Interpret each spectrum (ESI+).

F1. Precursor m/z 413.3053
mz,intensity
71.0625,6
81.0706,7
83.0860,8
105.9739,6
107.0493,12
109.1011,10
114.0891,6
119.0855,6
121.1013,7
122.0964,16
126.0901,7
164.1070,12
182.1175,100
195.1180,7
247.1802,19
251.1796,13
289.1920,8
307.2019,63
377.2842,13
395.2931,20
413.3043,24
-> Tentative composition C27H41O3+. Another ion of the same compound would help confirm this. Some main peaks are unassigned, so the spectrum may be mixed. tR 3.4 min.

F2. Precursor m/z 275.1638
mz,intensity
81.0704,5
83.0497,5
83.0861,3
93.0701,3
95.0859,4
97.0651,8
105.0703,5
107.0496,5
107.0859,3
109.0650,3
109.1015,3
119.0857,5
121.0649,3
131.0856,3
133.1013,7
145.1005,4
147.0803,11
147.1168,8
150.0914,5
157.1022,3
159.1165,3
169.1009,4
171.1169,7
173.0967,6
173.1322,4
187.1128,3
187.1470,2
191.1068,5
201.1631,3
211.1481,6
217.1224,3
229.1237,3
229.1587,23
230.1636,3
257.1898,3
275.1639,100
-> Tentatively CC12CCCC3(OC1=O)C2CC=C1CC(=O)CCC13C or a related isomer (C17H22O3, [M+H]+). Confidence 0.50. tR 3.4 min.
Peak assignments: 275.1639: C17H23O3+ (precursor); 229.1587: C16H21O+ (loss of CH2O2); 229.1237: C15H17O2+ (loss of C2H6O); 217.1224: C14H17O2+ (loss of C3H6O); 211.1481: C16H19+ (loss of CH2O2 + H2O); 191.1068: C12H15O2+ (loss of C5H8O); 187.1128: C13H15O+ (loss of C4H8O2); 173.1322: C13H17+ (loss of C4H6O3); 173.0967: C12H13O+ (loss of C5H10O2); 171.1169: C13H15+ (loss of C4H8O3); 169.1009: C13H13+ (loss of C4H10O3); 159.1165: C12H15+ (loss of C5H8O3); 157.1022: C12H13+ (loss of C5H10O3); 147.1168: C11H15+ (loss of C6H8O3); 147.0803: C10H11O+ (loss of C7H12O2); 145.1005: C11H13+ (loss of C6H10O3); 133.1013: C10H13+ (loss of C7H10O3); 131.0856: C10H11+ (loss of C7H12O3); 121.0649: C8H9O+ (loss of C9H14O2); 119.0857: C9H11+ (loss of C8H12O3); 109.1015: C8H13+ (loss of C9H10O3); 109.0650: C7H9O+ (loss of C10H14O2); 107.0859: C8H11+ (loss of C9H12O3); 107.0496: C7H7O+ (loss of C10H16O2); 105.0703: C8H9+ (loss of C9H14O3); 97.0651: C6H9O+ (loss of C11H14O2); 95.0859: C7H11+ (loss of C10H12O3); 93.0701: C7H9+ (loss of C10H14O3); 83.0861: C6H11+ (loss of C11H12O3); 83.0497: C5H7O+ (loss of C12H16O2); 81.0704: C6H9+ (loss of C11H14O3)
Ranked candidates for C17H22O3 [M+H]+: 19% CC12CCCC3(OC1=O)C2CC=C1CC(=O)CCC13C; 7% CC1(C(=O)O)CCCC2(C)C3=CC(=O)CCC3=CCC12; 6% CC12CCC(=O)C=C1CCC1C2=CCCC1(C)C(=O)O; 5% CC1C(=O)CCC2(C)C1=CCC1(C(=O)O)CCCC=C21; 63% none of these

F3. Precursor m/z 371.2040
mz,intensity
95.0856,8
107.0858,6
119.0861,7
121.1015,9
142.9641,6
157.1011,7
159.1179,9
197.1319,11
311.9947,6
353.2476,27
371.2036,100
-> Fragments with one fitting formula: 157.1011 C12H13+, 121.1015 C9H13+, 119.0861 C9H11+, 107.0858 C8H11+, 95.0856 C7H11+. Formula: undetermined. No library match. tR 3.4 min.

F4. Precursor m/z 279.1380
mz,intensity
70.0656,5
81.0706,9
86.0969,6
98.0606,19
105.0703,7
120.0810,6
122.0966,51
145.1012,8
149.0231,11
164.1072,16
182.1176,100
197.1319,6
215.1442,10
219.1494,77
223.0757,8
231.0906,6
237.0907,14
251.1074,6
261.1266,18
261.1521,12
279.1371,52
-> Composition C19H19O2+; not identified further. A better scan would help confirm this. Some main peaks are unassigned, so the spectrum may be mixed. tR 3.4 min.

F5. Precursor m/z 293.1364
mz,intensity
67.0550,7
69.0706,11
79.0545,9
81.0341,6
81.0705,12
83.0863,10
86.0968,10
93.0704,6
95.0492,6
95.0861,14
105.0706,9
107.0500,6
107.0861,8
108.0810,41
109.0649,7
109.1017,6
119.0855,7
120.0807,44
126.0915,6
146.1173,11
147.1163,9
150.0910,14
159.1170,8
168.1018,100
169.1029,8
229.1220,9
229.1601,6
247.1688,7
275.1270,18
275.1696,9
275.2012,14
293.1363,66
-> Losses from the precursor: H2O to 275.1270. Fragments with one fitting formula: 146.1173 C7H16NO2+, 126.0915 C7H12NO+, 120.0807 C8H10N+, 119.0855 C9H11+, 109.1017 C8H13+, 109.0649 C7H9O+, 108.0810 C7H10N+, 107.0861 C8H11+, 105.0706 C8H9+, 95.0861 C7H11+, 95.0492 C6H7O+, 93.0704 C7H9+, 86.0968 C5H12N+, 81.0705 C6H9+, 81.0341 C5H5O+, 79.0545 C6H7+. Possible markers: 120.0807 (phenylalanine immonium). Formula: undetermined. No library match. tR 3.4 min.

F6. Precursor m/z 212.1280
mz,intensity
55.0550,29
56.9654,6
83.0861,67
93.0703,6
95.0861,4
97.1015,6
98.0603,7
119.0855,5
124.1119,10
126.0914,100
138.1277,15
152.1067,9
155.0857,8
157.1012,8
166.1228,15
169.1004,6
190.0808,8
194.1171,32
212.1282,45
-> C11H18NO3+; most likely C11H17NO3 as [M+H]+. No structure assigned. Confidence 0.84. tR 3.4 min.
Peak assignments: 212.1282: C11H18NO3+ (precursor); 194.1171: C11H16NO2+ (loss of H2O); 166.1228: C10H16NO+ (loss of CH2O2); 152.1067: C9H14NO+ (loss of C2H4O2); 138.1277: C9H16N+ (loss of C2H2O3); 126.0914: C7H12NO+ (loss of C4H6O2); 124.1119: C8H14N+ (loss of C3H4O3); 119.0855: C9H11+ (loss of C2H7NO3); 98.0603: C5H8NO+ (loss of C6H10O2); 97.1015: C7H13+ (loss of C4H5NO3); 95.0861: C7H11+ (loss of C4H7NO3); 93.0703: C7H9+ (loss of C4H9NO3); 83.0861: C6H11+ (loss of C5H7NO3); 55.0550: C4H7+ (loss of C7H11NO3)

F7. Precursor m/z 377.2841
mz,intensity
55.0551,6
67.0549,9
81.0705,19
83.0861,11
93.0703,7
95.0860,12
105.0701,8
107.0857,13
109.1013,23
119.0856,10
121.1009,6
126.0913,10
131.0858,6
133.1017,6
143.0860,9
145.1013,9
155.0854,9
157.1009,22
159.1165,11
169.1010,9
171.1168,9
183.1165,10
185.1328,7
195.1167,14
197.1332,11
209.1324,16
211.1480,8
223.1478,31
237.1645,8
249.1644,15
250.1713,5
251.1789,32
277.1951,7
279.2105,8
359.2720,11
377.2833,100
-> C27H37O+; most likely C27H40O3 as [M+H-2H2O]+. No structure assigned. Class: Steroids and steroid derivatives. Confidence 0.72. tR 3.4 min.
Peak assignments: 377.2833: C27H37O+ (precursor); 279.2105: C21H27+ (loss of C6H10O); 277.1951: C21H25+ (loss of C6H12O); 250.1713: C19H22+•; 249.1644: C19H21+ (loss of C8H16O); 237.1645: C18H21+ (loss of C9H16O); 223.1478: C17H19+ (loss of C10H18O); 211.1480: C16H19+ (loss of C11H18O); 209.1324: C16H17+ (loss of C11H20O); 197.1332: C15H17+ (loss of C12H20O); 195.1167: C15H15+ (loss of C12H22O); 185.1328: C14H17+ (loss of C13H20O); 183.1165: C14H15+ (loss of C13H22O); 171.1168: C13H15+; 169.1010: C13H13+; 159.1165: C12H15+; 157.1009: C12H13+; 155.0854: C12H11+; 145.1013: C11H13+; 143.0860: C11H11+; 133.1017: C10H13+; 131.0858: C10H11+; 121.1009: C9H13+; 119.0856: C9H11+; 109.1013: C8H13+; 107.0857: C8H11+; 105.0701: C8H9+; 95.0860: C7H11+; 93.0703: C7H9+; 83.0861: C6H11+; 81.0705: C6H9+; 67.0549: C5H7+; 55.0551: C4H7+
Ranked candidates for C27H40O3 [M+H-2H2O]+: 37% Calcipotriol, C=C1C(=CC=C2CCCC3(C)C2CCC3C(C)C=CC(O)C2CC2)CC(O)CC1O; 16% CC(C=CC(O)C1CC1)C1CCC2C3=CC=C4CC(O)CC(O)C4(C)C3CCC21C; 47% none of these

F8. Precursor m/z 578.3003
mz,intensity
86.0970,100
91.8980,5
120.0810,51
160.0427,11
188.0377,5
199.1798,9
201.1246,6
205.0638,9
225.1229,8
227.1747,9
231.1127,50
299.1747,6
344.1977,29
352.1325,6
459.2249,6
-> Tentative composition C28H44N5O6S+. Confidence 0.65. tR 3.4 min.
Peak assignments: 459.2249: C23H31N4O6+ (loss of C5H13NS); 352.1325: C16H22N3O4S+; 231.1127: C13H15N2O2+; 225.1229: C11H17N2O3+; 201.1246: C9H17N2O3+; 188.0377: C7H10NO3S+; 160.0427: C6H10NO2S+; 120.0810: C8H10N+; 86.0970: C5H12N+

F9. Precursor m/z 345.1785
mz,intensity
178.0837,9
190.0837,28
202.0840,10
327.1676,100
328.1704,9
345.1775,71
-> Losses from the precursor: H2O to 327.1676. Tentative formulas, best first: C17H26N2NaO4+ 0.31. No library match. tR 3.4 min.

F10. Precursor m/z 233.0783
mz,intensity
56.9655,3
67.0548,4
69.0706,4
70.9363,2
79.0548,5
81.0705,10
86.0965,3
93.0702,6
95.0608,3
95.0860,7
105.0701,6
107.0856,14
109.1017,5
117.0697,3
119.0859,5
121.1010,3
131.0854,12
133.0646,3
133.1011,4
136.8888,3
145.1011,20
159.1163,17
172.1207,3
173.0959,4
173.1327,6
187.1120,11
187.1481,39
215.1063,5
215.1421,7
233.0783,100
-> C11H14NaO4+; most likely C11H14O4 as [M+Na]+. No structure assigned. Confidence 0.83. tR 3.4 min.
Peak assignments: 233.0783: C11H14NaO4+ (precursor); 133.0646: C9H9O+ (loss of C2H5NaO3); 131.0854: C10H11+ (loss of CH3NaO4); 121.1010: C9H13+ (loss of C2HNaO4); 119.0859: C9H11+ (loss of C2H3NaO4); 117.0697: C9H9+ (loss of C2H5NaO4); 109.1017: C8H13+ (loss of C3HNaO4); 107.0856: C8H11+ (loss of C3H3NaO4); 105.0701: C8H9+ (loss of C3H5NaO4); 95.0860: C7H11+ (loss of C4H3NaO4); 93.0702: C7H9+ (loss of C4H5NaO4); 81.0705: C6H9+ (loss of C5H5NaO4); 79.0548: C6H7+ (loss of C5H7NaO4); 69.0706: C5H9+ (loss of C6H5NaO4); 67.0548: C5H7+ (loss of C6H7NaO4)
Ranked candidates for C11H14O4 [M+Na]+: 13% COc1ccc(CCC(=O)O)cc1OC; 87% none of these

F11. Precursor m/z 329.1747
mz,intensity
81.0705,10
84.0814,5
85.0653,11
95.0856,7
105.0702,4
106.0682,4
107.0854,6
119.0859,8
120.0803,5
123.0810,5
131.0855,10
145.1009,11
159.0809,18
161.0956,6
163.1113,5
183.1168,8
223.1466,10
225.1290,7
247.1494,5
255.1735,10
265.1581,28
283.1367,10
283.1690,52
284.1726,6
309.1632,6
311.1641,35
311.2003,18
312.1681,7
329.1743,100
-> C20H25O4+; most likely C20H24O4 as [M+H]+. No structure assigned. Confidence 0.82. tR 3.4 min.
Peak assignments: 329.1743: C20H25O4+ (precursor); 311.1641: C20H23O3+ (loss of H2O); 283.1690: C19H23O2+ (loss of CH2O2); 247.1494: C19H19+ (loss of CH6O4); 183.1168: C14H15+ (loss of C6H10O4); 163.1113: C11H15O+ (loss of C9H10O3); 161.0956: C11H13O+ (loss of C9H12O3); 159.0809: C11H11O+ (loss of C9H14O3); 145.1009: C11H13+ (loss of C9H12O4); 131.0855: C10H11+ (loss of C10H14O4); 123.0810: C8H11O+; 119.0859: C9H11+; 107.0854: C8H11+; 105.0702: C8H9+; 95.0856: C7H11+; 85.0653: C5H9O+; 81.0705: C6H9+

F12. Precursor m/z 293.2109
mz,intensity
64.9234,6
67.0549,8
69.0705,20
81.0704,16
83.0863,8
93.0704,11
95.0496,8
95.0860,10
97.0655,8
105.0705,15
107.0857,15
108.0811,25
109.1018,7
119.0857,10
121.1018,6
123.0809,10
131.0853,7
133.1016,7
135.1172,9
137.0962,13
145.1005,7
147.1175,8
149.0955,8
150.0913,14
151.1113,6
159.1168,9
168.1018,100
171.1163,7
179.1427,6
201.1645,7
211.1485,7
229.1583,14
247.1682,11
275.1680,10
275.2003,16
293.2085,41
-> Composition C18H29O3+; not identified further. tR 3.4 min.

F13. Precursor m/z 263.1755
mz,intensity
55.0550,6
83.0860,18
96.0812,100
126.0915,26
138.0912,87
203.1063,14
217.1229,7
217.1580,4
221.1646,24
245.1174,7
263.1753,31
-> Tentative composition C15H23N2O2+. Confidence 0.58. tR 3.5 min.
Peak assignments: 263.1753: C15H23N2O2+ (precursor); 221.1646: C13H21N2O+ (loss of C2H2O); 217.1229: C14H17O2+ (loss of CH6N2); 203.1063: C13H15O2+ (loss of C2H8N2); 138.0912: C8H12NO+ (loss of C7H11NO); 126.0915: C7H12NO+ (loss of C8H11NO); 96.0812: C6H10N+ (loss of C9H13NO2); 83.0860: C6H11+ (loss of C9H12N2O2); 55.0550: C4H7+

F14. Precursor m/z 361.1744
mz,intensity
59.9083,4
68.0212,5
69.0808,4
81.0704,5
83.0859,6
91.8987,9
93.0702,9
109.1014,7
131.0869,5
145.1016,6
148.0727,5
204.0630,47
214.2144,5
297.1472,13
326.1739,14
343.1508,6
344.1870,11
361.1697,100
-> Fragments with one fitting formula: 145.1016 C11H13+, 109.1014 C8H13+, 93.0702 C7H9+, 83.0859 C6H11+, 81.0704 C6H9+. Formula: undetermined. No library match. tR 3.5 min.

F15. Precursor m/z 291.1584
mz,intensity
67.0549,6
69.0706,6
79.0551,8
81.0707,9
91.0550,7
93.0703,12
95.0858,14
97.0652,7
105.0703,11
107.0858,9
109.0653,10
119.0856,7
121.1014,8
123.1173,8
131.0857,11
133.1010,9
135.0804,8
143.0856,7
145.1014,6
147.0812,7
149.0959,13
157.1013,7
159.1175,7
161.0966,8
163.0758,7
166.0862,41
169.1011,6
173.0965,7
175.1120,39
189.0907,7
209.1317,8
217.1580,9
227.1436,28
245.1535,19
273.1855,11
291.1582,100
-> Tentative composition C17H23O4+. Confidence 0.72. tR 3.5 min.
Peak assignments: 291.1582: C17H23O4+ (precursor); 245.1535: C16H21O2+ (loss of CH2O2); 227.1436: C16H19O+ (loss of CH2O2 + H2O); 189.0907: C12H13O2+ (loss of C5H10O2); 175.1120: C12H15O+ (loss of C5H8O3); 173.0965: C12H13O+ (loss of C5H10O3); 169.1011: C13H13+ (loss of C4H10O4); 163.0758: C10H11O2+ (loss of C7H12O2); 161.0966: C11H13O+ (loss of C6H10O3); 159.1175: C12H15+ (loss of C5H8O4); 157.1013: C12H13+ (loss of C5H10O4); 149.0959: C10H13O+ (loss of C7H10O3); 147.0812: C10H11O+ (loss of C7H12O3); 145.1014: C11H13+ (loss of C6H10O4); 143.0856: C11H11+ (loss of C6H12O4); 135.0804: C9H11O+ (loss of C8H12O3); 133.1010: C10H13+ (loss of C7H10O4); 131.0857: C10H11+ (loss of C7H12O4); 123.1173: C9H15+ (loss of C8H8O4); 121.1014: C9H13+ (loss of C8H10O4); 119.0856: C9H11+ (loss of C8H12O4); 109.0653: C7H9O+ (loss of C10H14O3); 107.0858: C8H11+ (loss of C9H12O4); 105.0703: C8H9+ (loss of C9H14O4); 97.0652: C6H9O+ (loss of C11H14O3); 95.0858: C7H11+ (loss of C10H12O4); 93.0703: C7H9+ (loss of C10H14O4); 91.0550: C7H7+; 81.0707: C6H9+; 79.0551: C6H7+; 69.0706: C5H9+; 67.0549: C5H7+

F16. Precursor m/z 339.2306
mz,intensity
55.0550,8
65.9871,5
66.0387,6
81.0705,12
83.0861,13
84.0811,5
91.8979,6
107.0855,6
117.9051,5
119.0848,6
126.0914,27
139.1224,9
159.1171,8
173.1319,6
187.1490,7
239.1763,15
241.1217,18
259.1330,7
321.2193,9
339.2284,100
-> Fragments with one fitting formula: 159.1171 C12H15+, 126.0914 C7H12NO+, 107.0855 C8H11+, 84.0811 C5H10N+, 83.0861 C6H11+, 81.0705 C6H9+. Possible markers: 84.0811 (lysine or pipecolate immonium). Formula: undetermined. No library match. tR 3.5 min.

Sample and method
Source: Rattus norvegicus
Acquired on: Q Exactive
Sample: latitude and longitude as deposited: 42.06 N, 87.67 W; method: C18 reverse phase, positive mode, Q Exactive; extract: methanol-water methanol-water (1:1); material: feces; treatment: prebiotic diet (GOS and polydextrose); time: time point 2; strain: Sprague Dawley
Project: ONR Primary - Stool and Plasma
